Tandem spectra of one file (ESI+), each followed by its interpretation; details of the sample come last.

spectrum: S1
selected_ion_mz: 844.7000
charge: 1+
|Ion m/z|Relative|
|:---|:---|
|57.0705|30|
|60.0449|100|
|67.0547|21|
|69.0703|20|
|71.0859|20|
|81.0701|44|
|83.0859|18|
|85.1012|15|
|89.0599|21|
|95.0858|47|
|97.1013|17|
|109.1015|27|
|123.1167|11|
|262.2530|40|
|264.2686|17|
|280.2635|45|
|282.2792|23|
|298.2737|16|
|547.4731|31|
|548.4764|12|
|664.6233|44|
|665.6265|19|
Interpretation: Low-mass fragments fit 123.1167 C9H15+, 109.1015 C8H13+, 97.1013 C7H13+, 95.0858 C7H11+, 89.0599 C4H9O2+, 85.1012 C6H13+, 83.0859 C6H11+, 81.0701 C6H9+, 71.0859 C5H11+, 69.0703 C5H9+, 67.0547 C5H7+, 60.0449 C2H6NO+, 57.0705 C4H9+. Observed at 334 s.

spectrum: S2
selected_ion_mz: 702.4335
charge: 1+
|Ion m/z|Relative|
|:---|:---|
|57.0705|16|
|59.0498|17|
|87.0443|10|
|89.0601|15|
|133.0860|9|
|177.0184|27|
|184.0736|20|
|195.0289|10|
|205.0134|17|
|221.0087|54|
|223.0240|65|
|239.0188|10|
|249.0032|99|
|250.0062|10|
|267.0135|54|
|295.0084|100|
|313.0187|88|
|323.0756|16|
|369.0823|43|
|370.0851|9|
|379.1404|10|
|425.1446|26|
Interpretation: Candidate ion formulas, none certain: C36H65NO10P+ (score 0.28, explains 100%). Low-mass fragments fit 89.0601 C4H9O2+, 87.0443 C4H7O2+, 59.0498 C3H7O+, 57.0705 C4H9+. Observed at 338 s.

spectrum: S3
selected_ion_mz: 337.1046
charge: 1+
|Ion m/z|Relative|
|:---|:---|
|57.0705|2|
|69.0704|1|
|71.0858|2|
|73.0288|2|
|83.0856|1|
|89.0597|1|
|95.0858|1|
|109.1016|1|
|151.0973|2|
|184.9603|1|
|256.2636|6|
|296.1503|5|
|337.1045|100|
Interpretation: Ion formula probably C18H18NaO5+. This scan alone may not settle the call. Observed at 338 s.

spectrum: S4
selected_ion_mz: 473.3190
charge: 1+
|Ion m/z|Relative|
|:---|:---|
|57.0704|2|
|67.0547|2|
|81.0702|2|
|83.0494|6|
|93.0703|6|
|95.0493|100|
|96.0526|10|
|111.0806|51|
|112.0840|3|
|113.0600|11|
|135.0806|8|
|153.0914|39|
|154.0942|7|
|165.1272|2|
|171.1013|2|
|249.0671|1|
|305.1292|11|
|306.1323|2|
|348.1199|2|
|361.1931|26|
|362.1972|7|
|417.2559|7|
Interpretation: Composition C29H46O3P+; not identified further. This scan alone may not settle the call. Observed at 342 s.

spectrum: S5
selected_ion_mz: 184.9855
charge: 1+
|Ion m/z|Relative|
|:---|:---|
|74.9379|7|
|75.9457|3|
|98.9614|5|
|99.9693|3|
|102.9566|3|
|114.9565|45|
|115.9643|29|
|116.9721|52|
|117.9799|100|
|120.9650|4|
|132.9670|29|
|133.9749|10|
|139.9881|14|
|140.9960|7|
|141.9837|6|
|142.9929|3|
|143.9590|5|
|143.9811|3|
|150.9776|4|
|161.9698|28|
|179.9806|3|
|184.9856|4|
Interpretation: Likely inorganic or metal-containing ion. (p = 0.80). Observed at 343 s.

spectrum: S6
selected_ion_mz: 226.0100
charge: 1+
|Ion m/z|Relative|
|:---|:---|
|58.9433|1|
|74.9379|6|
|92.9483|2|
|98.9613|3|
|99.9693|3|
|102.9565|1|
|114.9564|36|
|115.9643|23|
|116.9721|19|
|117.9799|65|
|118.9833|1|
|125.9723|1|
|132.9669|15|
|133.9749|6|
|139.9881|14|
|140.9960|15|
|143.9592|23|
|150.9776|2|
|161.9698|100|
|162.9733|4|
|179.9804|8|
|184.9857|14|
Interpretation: Likely inorganic or metal-containing ion. (p = 0.80). Observed at 343 s.

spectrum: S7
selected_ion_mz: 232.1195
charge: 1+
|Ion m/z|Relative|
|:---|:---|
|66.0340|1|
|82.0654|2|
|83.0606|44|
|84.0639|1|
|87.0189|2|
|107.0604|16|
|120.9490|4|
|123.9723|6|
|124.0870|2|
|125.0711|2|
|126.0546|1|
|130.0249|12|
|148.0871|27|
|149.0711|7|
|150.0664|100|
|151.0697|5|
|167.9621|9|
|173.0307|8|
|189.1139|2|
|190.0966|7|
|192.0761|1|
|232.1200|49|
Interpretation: C11H14N5O+; most likely C11H13N5O as [M+H]+. No structure assigned. (p = 0.84). Observed at 343 s.
Peaks:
232.1200 precursor
150.0664 C7H8N3O+ (loss of C4H6N2)
149.0711 C8H9N2O+ (loss of C3H5N3)
148.0871 C8H10N3+ (loss of C3H4N2O)
107.0604 C6H7N2+ (loss of C5H7N3O)
83.0606 C4H7N2+ (loss of C7H7N3O)

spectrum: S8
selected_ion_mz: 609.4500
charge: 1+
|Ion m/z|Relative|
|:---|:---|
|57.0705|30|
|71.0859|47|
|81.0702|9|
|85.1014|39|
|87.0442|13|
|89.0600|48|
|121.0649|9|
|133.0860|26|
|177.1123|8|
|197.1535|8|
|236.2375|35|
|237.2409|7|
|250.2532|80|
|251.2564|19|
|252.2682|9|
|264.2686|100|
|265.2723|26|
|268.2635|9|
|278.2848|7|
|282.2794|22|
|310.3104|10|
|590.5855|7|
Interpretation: Low-mass fragments fit 89.0600 C4H9O2+, 87.0442 C4H7O2+, 85.1014 C6H13+, 81.0702 C6H9+, 71.0859 C5H11+, 57.0705 C4H9+. Observed at 344 s.

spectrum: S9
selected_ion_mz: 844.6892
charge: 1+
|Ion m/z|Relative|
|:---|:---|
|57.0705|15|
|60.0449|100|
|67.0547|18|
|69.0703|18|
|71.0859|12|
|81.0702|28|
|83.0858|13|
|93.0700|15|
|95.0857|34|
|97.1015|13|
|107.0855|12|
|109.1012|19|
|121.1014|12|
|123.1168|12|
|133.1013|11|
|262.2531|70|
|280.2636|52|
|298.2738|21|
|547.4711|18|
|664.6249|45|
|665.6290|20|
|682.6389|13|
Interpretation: Tentatively the lipid HexCer 42:1;O4 (C48H93NO10, [M+H]+). (p = 0.62). Observed at 345 s.
Peaks:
682.6389 C42H84NO5+ (loss of C6H10O5)
664.6249 C42H82NO4+ (loss of C6H12O6)
298.2738 C18H36NO2+
280.2636 C18H34NO+
262.2531 C18H32N+
133.1013 C10H13+
123.1168 C9H15+
121.1014 C9H13+
109.1012 C8H13+
107.0855 C8H11+
97.1015 C7H13+
95.0857 C7H11+
93.0700 C7H9+
83.0858 C6H11+
81.0702 C6H9+
71.0859 C5H11+
69.0703 C5H9+
67.0547 C5H7+
60.0449 C2H6NO+
57.0705 C4H9+

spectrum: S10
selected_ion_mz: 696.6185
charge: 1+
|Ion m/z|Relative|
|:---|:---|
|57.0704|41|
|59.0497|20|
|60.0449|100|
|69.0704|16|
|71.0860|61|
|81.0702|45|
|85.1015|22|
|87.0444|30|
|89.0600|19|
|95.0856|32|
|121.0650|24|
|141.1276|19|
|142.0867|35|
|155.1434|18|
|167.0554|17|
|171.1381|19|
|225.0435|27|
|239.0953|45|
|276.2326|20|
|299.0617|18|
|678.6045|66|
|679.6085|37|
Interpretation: Low-mass fragments fit 95.0856 C7H11+, 89.0600 C4H9O2+, 87.0444 C4H7O2+, 85.1015 C6H13+, 81.0702 C6H9+, 71.0860 C5H11+, 69.0704 C5H9+, 60.0449 C2H6NO+, 59.0497 C3H7O+, 57.0704 C4H9+. Observed at 345 s.

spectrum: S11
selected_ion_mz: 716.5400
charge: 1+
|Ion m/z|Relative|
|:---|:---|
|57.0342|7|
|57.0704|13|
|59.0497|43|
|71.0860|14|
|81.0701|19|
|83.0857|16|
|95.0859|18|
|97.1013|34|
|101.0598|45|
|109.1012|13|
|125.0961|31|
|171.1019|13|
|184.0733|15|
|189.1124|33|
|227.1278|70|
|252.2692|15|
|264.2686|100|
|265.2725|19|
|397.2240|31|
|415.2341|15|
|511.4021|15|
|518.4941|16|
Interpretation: Low-mass fragments fit 109.1012 C8H13+, 97.1013 C7H13+, 95.0859 C7H11+, 83.0857 C6H11+, 81.0701 C6H9+, 71.0860 C5H11+, 59.0497 C3H7O+, 57.0704 C4H9+, 57.0342 C3H5O+. Observed at 346 s.

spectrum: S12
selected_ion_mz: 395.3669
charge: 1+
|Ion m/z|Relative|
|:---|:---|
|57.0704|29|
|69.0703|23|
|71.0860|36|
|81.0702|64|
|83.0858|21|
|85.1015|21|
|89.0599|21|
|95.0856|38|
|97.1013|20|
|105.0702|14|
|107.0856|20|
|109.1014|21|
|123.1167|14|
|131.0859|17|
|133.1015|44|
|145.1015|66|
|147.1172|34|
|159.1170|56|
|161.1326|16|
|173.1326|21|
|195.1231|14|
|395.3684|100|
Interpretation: C29H47+; most likely C29H50O2 as [M+H-2H2O]+. No structure assigned. (p = 0.86). Observed at 348 s.
Peaks:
395.3684 precursor
173.1326 C13H17+
161.1326 C12H17+
159.1170 C12H15+
147.1172 C11H15+
145.1015 C11H13+
133.1015 C10H13+
131.0859 C10H11+
123.1167 C9H15+
109.1014 C8H13+
107.0856 C8H11+
105.0702 C8H9+
97.1013 C7H13+
95.0856 C7H11+
85.1015 C6H13+
83.0858 C6H11+
81.0702 C6H9+
71.0860 C5H11+
69.0703 C5H9+
57.0704 C4H9+

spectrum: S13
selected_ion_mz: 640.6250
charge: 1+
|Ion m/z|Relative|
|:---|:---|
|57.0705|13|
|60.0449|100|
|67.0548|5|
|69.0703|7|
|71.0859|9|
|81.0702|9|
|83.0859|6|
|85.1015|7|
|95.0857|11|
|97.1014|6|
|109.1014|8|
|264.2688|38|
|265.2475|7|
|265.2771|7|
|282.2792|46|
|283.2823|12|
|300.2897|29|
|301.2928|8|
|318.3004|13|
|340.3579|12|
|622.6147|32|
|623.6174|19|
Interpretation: Tentatively the lipid Cer 40:0;O3 (C40H81NO4, [M+H]+). (p = 0.63). Observed at 350 s.
Peaks:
622.6147 C40H80NO3+ (loss of H2O)
340.3579 C22H46NO+
318.3004 C18H40NO3+
300.2897 C18H38NO2+
282.2792 C18H36NO+
264.2688 C18H34N+
109.1014 C8H13+
97.1014 C7H13+
95.0857 C7H11+
85.1015 C6H13+
83.0859 C6H11+
81.0702 C6H9+
71.0859 C5H11+
69.0703 C5H9+
67.0548 C5H7+
60.0449 C2H6NO+
57.0705 C4H9+

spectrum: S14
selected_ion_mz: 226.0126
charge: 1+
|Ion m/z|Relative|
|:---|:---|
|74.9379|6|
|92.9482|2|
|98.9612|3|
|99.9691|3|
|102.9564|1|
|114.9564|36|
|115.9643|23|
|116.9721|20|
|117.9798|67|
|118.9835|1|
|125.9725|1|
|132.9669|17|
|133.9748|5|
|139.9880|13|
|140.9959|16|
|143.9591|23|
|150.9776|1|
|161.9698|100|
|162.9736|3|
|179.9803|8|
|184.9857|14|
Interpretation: Likely inorganic or metal-containing ion. (p = 0.80). Observed at 354 s.

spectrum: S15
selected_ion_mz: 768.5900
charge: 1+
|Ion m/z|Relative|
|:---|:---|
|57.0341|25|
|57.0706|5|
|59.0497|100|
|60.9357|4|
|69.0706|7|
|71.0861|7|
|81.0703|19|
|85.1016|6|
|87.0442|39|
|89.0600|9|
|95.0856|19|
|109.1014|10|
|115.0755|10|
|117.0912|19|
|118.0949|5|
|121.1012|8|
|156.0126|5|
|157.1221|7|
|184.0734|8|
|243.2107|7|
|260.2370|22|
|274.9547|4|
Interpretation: Ion formula probably C44H83NO7P+. This scan alone may not settle the call. (p = 0.70). Observed at 354 s.
Peaks:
260.2370 C18H30N+
243.2107 C18H27+
184.0734 C5H15NO4P+
157.1221 C9H17O2+
121.1012 C9H13+
117.0912 C6H13O2+
115.0755 C6H11O2+
109.1014 C8H13+
95.0856 C7H11+
87.0442 C4H7O2+
85.1016 C6H13+
81.0703 C6H9+
71.0861 C5H11+
69.0706 C5H9+
59.0497 C3H7O+
57.0706 C4H9+
57.0341 C3H5O+

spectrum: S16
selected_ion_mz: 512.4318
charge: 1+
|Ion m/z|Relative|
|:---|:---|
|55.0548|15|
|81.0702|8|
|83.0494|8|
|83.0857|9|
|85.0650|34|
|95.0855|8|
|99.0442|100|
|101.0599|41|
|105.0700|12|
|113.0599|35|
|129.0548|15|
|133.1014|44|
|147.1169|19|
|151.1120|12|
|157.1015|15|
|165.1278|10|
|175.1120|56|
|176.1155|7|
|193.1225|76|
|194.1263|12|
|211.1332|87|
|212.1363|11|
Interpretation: C30H58NO5+; most likely C30H54O5 as [M+NH4]+. No structure assigned. (p = 0.77). Observed at 354 s.
Peaks:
211.1332 C12H19O3+
193.1225 C12H17O2+
175.1120 C12H15O+
165.1278 C11H17O+
157.1015 C12H13+
151.1120 C10H15O+
147.1169 C11H15+
133.1014 C10H13+
129.0548 C6H9O3+
113.0599 C6H9O2+
105.0700 C8H9+
101.0599 C5H9O2+
99.0442 C5H7O2+
95.0855 C7H11+
85.0650 C5H9O+
83.0857 C6H11+
83.0494 C5H7O+
81.0702 C6H9+
55.0548 C4H7+

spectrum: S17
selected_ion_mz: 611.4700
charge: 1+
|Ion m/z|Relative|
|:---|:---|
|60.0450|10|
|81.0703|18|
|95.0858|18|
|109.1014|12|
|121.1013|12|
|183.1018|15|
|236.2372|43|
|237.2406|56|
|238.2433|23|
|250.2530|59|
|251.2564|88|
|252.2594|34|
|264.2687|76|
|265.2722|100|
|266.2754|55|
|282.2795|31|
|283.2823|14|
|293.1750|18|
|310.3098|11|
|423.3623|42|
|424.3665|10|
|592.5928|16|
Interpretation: Low-mass fragments fit 121.1013 C9H13+, 109.1014 C8H13+, 95.0858 C7H11+, 81.0703 C6H9+, 60.0450 C2H6NO+. Observed at 357 s.

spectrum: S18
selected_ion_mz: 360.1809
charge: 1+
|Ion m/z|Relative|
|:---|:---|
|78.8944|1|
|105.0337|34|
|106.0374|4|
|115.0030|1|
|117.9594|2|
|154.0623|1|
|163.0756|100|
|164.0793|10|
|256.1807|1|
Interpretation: Tentatively Di(propylene glycol) dibenzoate, CC(COCC(C)OC(=O)c1ccccc1)OC(=O)c1ccccc1 (C20H22O5, [M+NH4]+). Class: Benzene and substituted derivatives. (p = 0.63). Observed at 358 s.
Peaks:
163.0756 C10H11O2+ (loss of C10H15NO3)
105.0337 C7H5O+
Chance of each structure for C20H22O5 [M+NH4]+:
Di(propylene glycol) dibenzoate, CC(COCC(C)OC(=O)c1ccccc1)OC(=O)c1ccccc1 (63%)
2-(2-benzoyloxypropoxy)propyl benzoate, CC(COC(=O)c1ccccc1)OCC(C)OC(=O)c1ccccc1 (14%)
2-(1-benzoyloxypropan-2-yloxy)propyl benzoate, CC(COC(=O)c1ccccc1)OC(C)COC(=O)c1ccccc1 (6%)
3-(3-benzoyloxypropoxy)propyl benzoate, O=C(OCCCOCCCOC(=O)c1ccccc1)c1ccccc1 (4%)
something else (13%)

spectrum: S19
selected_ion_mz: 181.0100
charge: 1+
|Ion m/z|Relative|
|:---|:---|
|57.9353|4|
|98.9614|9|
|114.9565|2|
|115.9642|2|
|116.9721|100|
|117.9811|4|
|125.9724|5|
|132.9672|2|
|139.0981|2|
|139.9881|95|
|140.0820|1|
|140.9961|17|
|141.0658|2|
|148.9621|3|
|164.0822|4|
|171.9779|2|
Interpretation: Likely inorganic or metal-containing ion. This scan alone may not settle the call. (p = 0.72). Observed at 358 s.

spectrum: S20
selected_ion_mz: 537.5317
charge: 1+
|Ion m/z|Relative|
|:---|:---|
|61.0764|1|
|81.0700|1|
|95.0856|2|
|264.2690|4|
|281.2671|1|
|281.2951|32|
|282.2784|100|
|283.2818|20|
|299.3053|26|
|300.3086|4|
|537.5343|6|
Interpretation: Tentatively N-[2-(hexadecanoylamino)ethyl]hexadecanamide, CCCCCCCCCCCCCCCC(=O)NCCNC(=O)CCCCCCCCCCCCCCC or a related isomer (C34H68N2O2, [M+H]+). Class: Fatty Acyls. (p = 0.68). Observed at 360 s.
Peaks:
537.5343 precursor
299.3053 C18H39N2O+
282.2784 C18H36NO+
281.2951 C18H37N2+
264.2690 C18H34N+
Chance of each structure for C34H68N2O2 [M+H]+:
N-[2-(hexadecanoylamino)ethyl]hexadecanamide, CCCCCCCCCCCCCCCC(=O)NCCNC(=O)CCCCCCCCCCCCCCC (68%)
something else (32%)

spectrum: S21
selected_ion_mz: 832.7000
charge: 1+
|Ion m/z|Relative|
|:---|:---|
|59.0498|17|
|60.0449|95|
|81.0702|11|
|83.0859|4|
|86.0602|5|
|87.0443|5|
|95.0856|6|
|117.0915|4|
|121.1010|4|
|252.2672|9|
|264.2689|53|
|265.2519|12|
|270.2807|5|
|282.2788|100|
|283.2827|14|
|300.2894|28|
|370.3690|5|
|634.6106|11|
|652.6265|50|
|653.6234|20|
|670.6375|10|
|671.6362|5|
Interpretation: Low-mass fragments fit 95.0856 C7H11+, 86.0602 C4H8NO+, 81.0702 C6H9+, 60.0449 C2H6NO+, 59.0498 C3H7O+. Observed at 360 s.

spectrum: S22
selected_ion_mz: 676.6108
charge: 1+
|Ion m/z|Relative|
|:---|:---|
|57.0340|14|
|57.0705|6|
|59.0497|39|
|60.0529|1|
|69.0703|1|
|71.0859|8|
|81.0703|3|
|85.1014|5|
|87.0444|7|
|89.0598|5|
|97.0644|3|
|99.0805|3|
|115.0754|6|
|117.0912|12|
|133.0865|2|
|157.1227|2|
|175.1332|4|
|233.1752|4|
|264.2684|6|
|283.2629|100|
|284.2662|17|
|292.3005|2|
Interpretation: Candidate ion formulas, none certain: C39H82NO7+ (score 0.20, explains 93%). Low-mass fragments fit 87.0444 C4H7O2+, 85.1014 C6H13+, 71.0859 C5H11+, 59.0497 C3H7O+, 57.0705 C4H9+, 57.0340 C3H5O+. Observed at 361 s.

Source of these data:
Organism: Homo sapiens
MS platform: Q Exactive
Study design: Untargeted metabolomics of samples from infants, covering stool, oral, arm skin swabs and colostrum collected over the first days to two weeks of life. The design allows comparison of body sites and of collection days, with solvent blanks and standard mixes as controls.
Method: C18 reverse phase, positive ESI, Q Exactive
Material: feces
Extract: ethanol-water (9:1)
Time: day 4
Accession: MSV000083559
